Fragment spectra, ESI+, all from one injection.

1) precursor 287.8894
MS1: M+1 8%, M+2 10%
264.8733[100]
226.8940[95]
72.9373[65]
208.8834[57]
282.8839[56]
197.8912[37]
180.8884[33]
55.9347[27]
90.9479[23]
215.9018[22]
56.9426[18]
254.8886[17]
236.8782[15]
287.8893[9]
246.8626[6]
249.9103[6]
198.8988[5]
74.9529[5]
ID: Likely inorganic or metal-containing ion. Confidence 0.80. RT 68 s. Collision energy 57.

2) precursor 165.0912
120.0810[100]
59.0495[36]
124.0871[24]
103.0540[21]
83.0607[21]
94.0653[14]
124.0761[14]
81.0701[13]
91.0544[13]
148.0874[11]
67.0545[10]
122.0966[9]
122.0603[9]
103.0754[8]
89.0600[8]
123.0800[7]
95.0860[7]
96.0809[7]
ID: Fragments with one fitting formula: 148.0874 C8H10N3+, 124.0871 C6H10N3+, 124.0761 C7H10NO+, 122.0603 C7H8NO+, 120.0810 C8H10N+, 103.0540 C8H7+, 96.0809 C6H10N+, 95.0860 C7H11+, 94.0653 C6H8N+, 91.0544 C7H7+, 81.0701 C6H9+, 67.0545 C5H7+, 59.0495 C3H7O+. No confident formula. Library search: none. The spectrum may be mixed. RT 68 s. Collision energy 57.

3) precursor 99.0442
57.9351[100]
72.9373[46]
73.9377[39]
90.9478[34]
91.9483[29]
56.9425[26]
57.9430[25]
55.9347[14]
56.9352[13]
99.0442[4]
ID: Likely inorganic or metal-containing ion. Confidence 0.80. The spectrum may be mixed. RT 69 s. Collision energy 57.

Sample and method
Species named by the depositors: Eggerthella lenta
Acquired on: Thermo Q Exactive HF hybrid Orbitrap
Run details: sample: HR_c_TP3i_1; time point: TP3; arg group: HR; material: Bacterial culture supernatant; strain: c
Title: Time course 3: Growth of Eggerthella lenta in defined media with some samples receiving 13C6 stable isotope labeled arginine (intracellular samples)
